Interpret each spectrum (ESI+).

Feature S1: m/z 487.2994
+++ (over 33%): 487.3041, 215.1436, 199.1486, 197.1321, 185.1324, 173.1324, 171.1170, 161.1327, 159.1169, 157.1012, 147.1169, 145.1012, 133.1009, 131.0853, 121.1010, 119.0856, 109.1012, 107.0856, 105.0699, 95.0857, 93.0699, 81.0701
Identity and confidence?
By mass alone: 159.1169 C12H15+, 145.1012 C11H13+, 119.0856 C9H11+, 107.0856 C8H11+, 95.0857 C7H11+. Formula candidates: C24H43N2O8+ (score 0.10, explains 100%). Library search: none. Retention time: 3.4 min.

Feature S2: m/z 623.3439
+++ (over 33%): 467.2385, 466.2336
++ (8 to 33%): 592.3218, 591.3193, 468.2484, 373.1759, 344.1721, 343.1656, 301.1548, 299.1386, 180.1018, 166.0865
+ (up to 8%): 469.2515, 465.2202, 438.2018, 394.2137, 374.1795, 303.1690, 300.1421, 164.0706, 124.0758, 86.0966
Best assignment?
Mass differences fit CH4O to 591.3193. Fragment formulas: 591.3193 C33H43N4O6+, 468.2484 C26H34N3O5+, 466.2336 C26H32N3O5+, 344.1721 C16H26NO7+, 343.1656 C19H23N2O4+, 299.1386 C17H19N2O3+. Best ion formula, uncertain: C34H47N4O7+. (p = 0.66). Retention time: 3.3 min.

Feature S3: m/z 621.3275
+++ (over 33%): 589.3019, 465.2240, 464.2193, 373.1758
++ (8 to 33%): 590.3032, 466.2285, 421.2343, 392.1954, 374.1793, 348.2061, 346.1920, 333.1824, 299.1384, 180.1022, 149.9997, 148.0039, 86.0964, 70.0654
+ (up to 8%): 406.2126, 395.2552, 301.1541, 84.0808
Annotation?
Mass differences fit CH4O to 589.3019. Fragments: 589.3019 C33H41N4O6+, 464.2193 C26H30N3O5+, 373.1758 C20H25N2O5+. Best ion formula, uncertain: C34H45N4O7+. (p = 0.74). Retention time: 3.4 min.

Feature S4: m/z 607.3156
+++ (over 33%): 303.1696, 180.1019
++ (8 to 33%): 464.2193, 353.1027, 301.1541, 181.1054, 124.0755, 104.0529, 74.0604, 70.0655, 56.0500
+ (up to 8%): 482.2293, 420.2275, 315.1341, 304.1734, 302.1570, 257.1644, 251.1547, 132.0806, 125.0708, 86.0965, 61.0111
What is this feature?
Main product ions: 303.1696 C17H23N2O3+, 180.1019 C10H14NO2+. C33H43N4O7+; most likely C33H42N4O7 as [M+H]+. No structure assigned. Class: Tetrapyrroles and derivatives. (p = 0.86). Retention time: 3.3 min.

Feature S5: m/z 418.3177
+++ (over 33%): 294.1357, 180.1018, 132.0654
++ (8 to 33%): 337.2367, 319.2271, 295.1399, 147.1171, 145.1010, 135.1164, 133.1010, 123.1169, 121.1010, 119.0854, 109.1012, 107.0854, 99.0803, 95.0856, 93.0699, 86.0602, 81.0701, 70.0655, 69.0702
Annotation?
Best ion formula, uncertain: C22H44NO6+. This spectrum alone may not be enough to confirm it. (p = 0.60). Retention time: 3.3 min.

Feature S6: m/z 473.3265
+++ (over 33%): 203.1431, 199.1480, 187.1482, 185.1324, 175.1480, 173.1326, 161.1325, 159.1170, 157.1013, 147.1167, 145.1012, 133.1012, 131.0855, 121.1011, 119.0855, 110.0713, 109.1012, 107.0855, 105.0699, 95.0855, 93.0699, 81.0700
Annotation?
Fragments: 173.1326 C13H17+, 161.1325 C12H17+, 107.0855 C8H11+, 95.0855 C7H11+. Composition C29H45O5+; not identified further. (p = 1.00). Retention time: 3.4 min.

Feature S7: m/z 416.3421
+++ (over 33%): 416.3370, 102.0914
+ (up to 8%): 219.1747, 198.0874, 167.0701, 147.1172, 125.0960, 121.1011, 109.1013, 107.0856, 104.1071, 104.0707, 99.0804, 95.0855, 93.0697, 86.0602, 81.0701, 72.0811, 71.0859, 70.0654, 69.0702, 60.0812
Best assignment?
By mass alone: 109.1013 C8H13+, 104.0707 C4H10NO2+, 102.0914 C5H12NO+, 81.0701 C6H9+, 72.0811 C4H10N+. Formula: undetermined. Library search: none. Retention time: 3.4 min.

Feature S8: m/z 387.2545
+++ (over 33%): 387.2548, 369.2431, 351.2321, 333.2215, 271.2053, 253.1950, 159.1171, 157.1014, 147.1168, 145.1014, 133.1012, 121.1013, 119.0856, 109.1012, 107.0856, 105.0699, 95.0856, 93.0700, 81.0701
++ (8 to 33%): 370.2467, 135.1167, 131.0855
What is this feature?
Mass differences fit H2O to 369.2431. By mass alone: 157.1014 C12H13+, 145.1014 C11H13+, 107.0856 C8H11+, 95.0856 C7H11+, 81.0701 C6H9+. Formula: undetermined. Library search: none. Retention time: 3.4 min.

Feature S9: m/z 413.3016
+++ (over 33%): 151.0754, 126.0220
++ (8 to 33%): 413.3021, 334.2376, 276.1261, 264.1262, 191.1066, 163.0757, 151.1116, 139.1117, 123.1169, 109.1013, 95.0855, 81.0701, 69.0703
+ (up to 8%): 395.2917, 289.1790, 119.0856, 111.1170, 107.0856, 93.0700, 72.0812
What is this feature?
By mass alone: 123.1169 C9H15+, 109.1013 C8H13+, 95.0855 C7H11+, 81.0701 C6H9+, 69.0703 C5H9+. Formula: undetermined. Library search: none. Retention time: 3.3 min.

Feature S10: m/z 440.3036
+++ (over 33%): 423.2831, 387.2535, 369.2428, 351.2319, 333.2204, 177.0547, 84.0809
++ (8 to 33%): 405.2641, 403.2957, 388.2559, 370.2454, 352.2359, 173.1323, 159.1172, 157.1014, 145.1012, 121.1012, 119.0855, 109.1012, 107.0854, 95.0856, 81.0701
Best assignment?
By mass alone: 145.1012 C11H13+, 107.0854 C8H11+, 95.0856 C7H11+, 84.0809 C5H10N+, 81.0701 C6H9+. Often a marker: 84.0809 (lysine or pipecolate immonium); isomers are possible. Formula: undetermined. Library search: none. Retention time: 3.4 min.

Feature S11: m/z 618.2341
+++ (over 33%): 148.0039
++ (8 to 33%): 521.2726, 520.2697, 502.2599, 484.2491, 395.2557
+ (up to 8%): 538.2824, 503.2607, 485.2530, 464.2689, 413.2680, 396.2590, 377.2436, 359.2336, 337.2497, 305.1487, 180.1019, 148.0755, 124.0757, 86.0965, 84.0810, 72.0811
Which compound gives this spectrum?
Fragment formulas: 538.2824 C26H45NNaO7S+, 520.2697 C26H43NNaO6S+. [M+Na]+ of C26H45NO10S2; a weak lead is 3-Sulfocholyltaurine, CC(CCC(=O)NCCS(=O)(=O)O)C1CCC2C3C(O)CC4CC(OS(=O)(=O)O)CCC4(C)C3CC(O)C12C or something close to it. Class: Steroids and steroid derivatives. (p = 0.52). Retention time: 3.3 min.
Chance of each structure for C26H45NO10S2 [M+Na]+: 3-Sulfocholyltaurine, CC(CCC(=O)NCCS(=O)(=O)O)C1CCC2C3C(O)CC4CC(OS(=O)(=O)O)CCC4(C)C3CC(O)C12C, p=0.14; CC(CCC(=O)NCCS(=O)(=O)O)C1CCC2C3C(OS(=O)(=O)O)CC4CC(O)CCC4(C)C3CC(O)C12C, p=0.09; CC(CCC(=O)NCCS(=O)(=O)O)C1CCC2C3C(OS(=O)(=O)O)C(O)C4CC(O)CCC4(C)C3CCC12C, p=0.07; not listed, p=0.70

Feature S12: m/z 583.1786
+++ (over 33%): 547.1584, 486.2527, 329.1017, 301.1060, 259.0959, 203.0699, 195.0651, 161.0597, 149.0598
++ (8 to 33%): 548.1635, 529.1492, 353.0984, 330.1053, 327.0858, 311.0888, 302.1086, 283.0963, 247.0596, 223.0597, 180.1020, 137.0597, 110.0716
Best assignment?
Mass differences fit 2 H2O to 547.1584, 3 H2O to 529.1492. Formula: undetermined. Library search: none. Retention time: 3.4 min.

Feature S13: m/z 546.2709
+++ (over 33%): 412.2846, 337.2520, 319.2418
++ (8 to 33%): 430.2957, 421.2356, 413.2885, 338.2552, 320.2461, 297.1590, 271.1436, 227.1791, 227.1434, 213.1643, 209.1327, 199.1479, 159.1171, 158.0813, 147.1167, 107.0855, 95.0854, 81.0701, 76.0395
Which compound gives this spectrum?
Composition C26H44NO9S+; not identified further. (p = 0.99). Retention time: 3.4 min.

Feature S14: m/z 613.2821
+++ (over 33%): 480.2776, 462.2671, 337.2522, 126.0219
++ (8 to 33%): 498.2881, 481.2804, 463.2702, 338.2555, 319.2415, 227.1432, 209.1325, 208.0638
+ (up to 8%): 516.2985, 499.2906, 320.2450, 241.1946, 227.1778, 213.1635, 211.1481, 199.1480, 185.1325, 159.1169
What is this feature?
Fragments: 227.1432 C16H19O+, 213.1635 C16H21+, 208.0638 C7H14NO4S+, 199.1480 C15H19+, 159.1169 C12H15+, 126.0219 C2H8NO3S+. [M+NH4]+ of C26H45NO10S2; a weak lead is 3-Sulfocholyltaurine, CC(CCC(=O)NCCS(=O)(=O)O)C1CCC2C3C(O)CC4CC(OS(=O)(=O)O)CCC4(C)C3CC(O)C12C or something close to it. Class: Steroids and steroid derivatives. (p = 0.52). Retention time: 3.3 min.
Chance of each structure for C26H45NO10S2 [M+NH4]+: 3-Sulfocholyltaurine, CC(CCC(=O)NCCS(=O)(=O)O)C1CCC2C3C(O)CC4CC(OS(=O)(=O)O)CCC4(C)C3CC(O)C12C, p=0.28; CC(CCC(=O)NCCS(=O)(=O)O)C1CCC2C3C(OS(=O)(=O)O)CC4CC(O)CCC4(C)C3CC(O)C12C, p=0.14; CC(CCC(=O)NCCS(=O)(=O)O)C1CCC2C3C(O)CC4CC(O)CCC4(C)C3CC(OS(=O)(=O)O)C12C (in silico), p=0.03; not listed, p=0.55

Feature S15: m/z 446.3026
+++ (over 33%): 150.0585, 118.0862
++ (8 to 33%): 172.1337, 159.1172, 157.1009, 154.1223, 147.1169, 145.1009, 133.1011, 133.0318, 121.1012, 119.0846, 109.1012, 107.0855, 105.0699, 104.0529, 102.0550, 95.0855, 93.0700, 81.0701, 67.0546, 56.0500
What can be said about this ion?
By mass alone: 118.0862 C5H12NO2+, 102.0550 C4H8NO2+, 95.0855 C7H11+, 93.0700 C7H9+, 81.0701 C6H9+. Formula: undetermined. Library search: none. Retention time: 3.4 min.

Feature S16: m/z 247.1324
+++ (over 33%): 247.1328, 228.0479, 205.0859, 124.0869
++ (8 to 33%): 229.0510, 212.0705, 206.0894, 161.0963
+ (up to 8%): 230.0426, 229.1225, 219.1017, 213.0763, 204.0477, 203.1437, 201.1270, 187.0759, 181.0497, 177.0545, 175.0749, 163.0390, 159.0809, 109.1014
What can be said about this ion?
Mass differences fit C3H6 to 205.0859. Main product ions: 219.1017 C13H15O3+, 205.0859 C12H13O3+, 163.0390 C9H7O3+, 161.0963 C11H13O+. Composition C15H19O3+; not identified further. Retention time: 3.3 min.

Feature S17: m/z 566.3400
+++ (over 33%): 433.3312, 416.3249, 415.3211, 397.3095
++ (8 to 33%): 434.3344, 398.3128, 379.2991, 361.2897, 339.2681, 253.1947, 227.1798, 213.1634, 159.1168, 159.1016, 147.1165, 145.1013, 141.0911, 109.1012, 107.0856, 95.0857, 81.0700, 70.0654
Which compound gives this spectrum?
By mass alone: 159.1168 C12H15+, 109.1012 C8H13+, 107.0856 C8H11+, 95.0857 C7H11+, 81.0700 C6H9+. Formula: undetermined. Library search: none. Retention time: 3.4 min.

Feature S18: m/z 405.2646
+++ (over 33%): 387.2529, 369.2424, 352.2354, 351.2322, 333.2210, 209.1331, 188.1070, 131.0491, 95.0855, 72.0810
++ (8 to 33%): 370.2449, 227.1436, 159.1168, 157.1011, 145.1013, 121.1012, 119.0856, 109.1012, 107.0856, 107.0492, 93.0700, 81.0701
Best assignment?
Mass differences fit H2O to 387.2529, 2 H2O to 369.2424, 3 H2O to 351.2322. Assigned ions: 387.2529 C24H35O4+, 369.2424 C24H33O3+, 351.2322 C24H31O2+. C24H37O5+; most likely C24H36O5 as [M+H]+. No structure assigned. Class: Steroids and steroid derivatives. (p = 0.79). Retention time: 3.4 min.
Chance of each structure for C24H36O5 [M+H]+: 3alpha,12alpha-Dihydroxy-6-oxo-5beta-chol-7-en-24-oic Acid, CC(CCC(=O)O)C1CCC2C3=CC(=O)C4CC(O)CCC4(C)C3CC(O)C21C, p=0.07; 2beta,3beta-Dihydroxy-6-oxo-5alpha-chol-7-en-24-oic acid, CC(CCC(=O)O)C1CCC2C3=CC(=O)C4CC(O)C(O)CC4(C)C3CCC21C, p=0.07; 6,7-diketolithocholic acid, CC(CCC(=O)O)C1CCC2C3C(=O)C(=O)C4CC(O)CCC4(C)C3CCC12C, p=0.06; 7alpha,12alpha-dihydroxy-3-oxochol-4-en-24-oate, CC(CCC(=O)O)C1CCC2C3C(O)CC4=CC(=O)CCC4(C)C3CC(O)C12C, p=0.06; 3alpha-Hydroxy-1,7-dioxo-5beta-cholan-24-oic Acid, CC(CCC(=O)O)C1CCC2C3C(=O)CC4CC(O)CC(=O)C4(C)C3CCC12C, p=0.05; not listed, p=0.69

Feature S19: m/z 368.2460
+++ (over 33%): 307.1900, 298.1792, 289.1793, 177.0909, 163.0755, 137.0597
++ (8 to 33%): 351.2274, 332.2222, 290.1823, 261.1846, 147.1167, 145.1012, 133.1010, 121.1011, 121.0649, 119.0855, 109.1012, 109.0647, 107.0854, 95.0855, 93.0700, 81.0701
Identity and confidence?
By mass alone: 119.0855 C9H11+, 109.1012 C8H13+, 107.0854 C8H11+, 95.0855 C7H11+, 81.0701 C6H9+. Formula: undetermined. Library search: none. Retention time: 3.3 min.

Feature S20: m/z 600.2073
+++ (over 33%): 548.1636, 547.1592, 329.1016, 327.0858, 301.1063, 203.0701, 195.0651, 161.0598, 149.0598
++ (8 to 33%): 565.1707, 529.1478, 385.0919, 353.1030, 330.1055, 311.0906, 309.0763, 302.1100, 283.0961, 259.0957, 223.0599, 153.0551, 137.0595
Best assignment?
Mass differences fit H2O + NH3 to 565.1707. C30H34NO12+; most likely C30H30O12 as [M+NH4]+. No structure assigned. (p = 0.82). Retention time: 3.4 min.

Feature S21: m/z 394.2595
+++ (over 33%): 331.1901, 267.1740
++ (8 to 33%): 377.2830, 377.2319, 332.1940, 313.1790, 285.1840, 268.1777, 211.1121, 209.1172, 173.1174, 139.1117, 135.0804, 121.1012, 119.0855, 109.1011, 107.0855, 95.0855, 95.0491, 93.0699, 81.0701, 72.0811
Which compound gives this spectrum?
Mass differences fit NH3 to 377.2319. Assigned ions: 331.1901 C20H27O4+, 285.1840 C19H25O2+, 267.1740 C19H23O+, 209.1172 C12H17O3+. Best ion formula, uncertain: C22H36NO5+. (p = 0.53). Retention time: 3.4 min.

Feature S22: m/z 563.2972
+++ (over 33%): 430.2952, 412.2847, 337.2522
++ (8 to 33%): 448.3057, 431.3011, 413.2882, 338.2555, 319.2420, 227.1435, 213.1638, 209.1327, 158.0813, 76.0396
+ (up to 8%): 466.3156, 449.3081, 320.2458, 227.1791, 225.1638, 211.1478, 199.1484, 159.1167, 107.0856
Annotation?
Assigned ions: 227.1435 C16H19O+, 213.1638 C16H21+, 158.0813 C7H12NO3+, 76.0396 C2H6NO2+. Composition C26H47N2O9S+; not identified further. Retention time: 3.4 min.

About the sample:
Species: Mus musculus
Instrument: Q Exactive
Preparation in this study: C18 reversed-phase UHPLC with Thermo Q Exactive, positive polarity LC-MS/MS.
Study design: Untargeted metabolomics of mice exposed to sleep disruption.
Treatment: sleep disruption (group not specified)
Method: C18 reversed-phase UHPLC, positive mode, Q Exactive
Strain: C57BL/6N
Project: ONR MouseStudy
